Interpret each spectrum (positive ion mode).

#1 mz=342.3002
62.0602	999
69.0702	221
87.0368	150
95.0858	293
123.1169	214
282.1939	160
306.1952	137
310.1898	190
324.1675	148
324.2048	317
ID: A weak lead: NAE 18:1;O, C20H39NO3, [M+H]+. Estimated probability 0.51. RT = 1154 s.
Fragment ions: 62.0602 C2H8NO+; 69.0702 C5H9+; 95.0858 C7H11+; 123.1169 C9H15+

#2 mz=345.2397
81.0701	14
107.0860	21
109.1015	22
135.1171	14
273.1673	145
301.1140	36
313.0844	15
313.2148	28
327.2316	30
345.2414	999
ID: Ion formula probably C20H34NaO3+. This ion alone may not settle the call. RT = 1222 s

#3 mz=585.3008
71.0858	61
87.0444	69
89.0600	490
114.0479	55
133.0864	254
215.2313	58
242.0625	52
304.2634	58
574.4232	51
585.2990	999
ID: Fragments with one fitting formula: 133.0864 C6H13O3+, 89.0600 C4H9O2+, 87.0444 C4H7O2+, 71.0858 C5H11+. RT = 1291 s

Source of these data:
Acquired on: Q Exactive HF
Preparation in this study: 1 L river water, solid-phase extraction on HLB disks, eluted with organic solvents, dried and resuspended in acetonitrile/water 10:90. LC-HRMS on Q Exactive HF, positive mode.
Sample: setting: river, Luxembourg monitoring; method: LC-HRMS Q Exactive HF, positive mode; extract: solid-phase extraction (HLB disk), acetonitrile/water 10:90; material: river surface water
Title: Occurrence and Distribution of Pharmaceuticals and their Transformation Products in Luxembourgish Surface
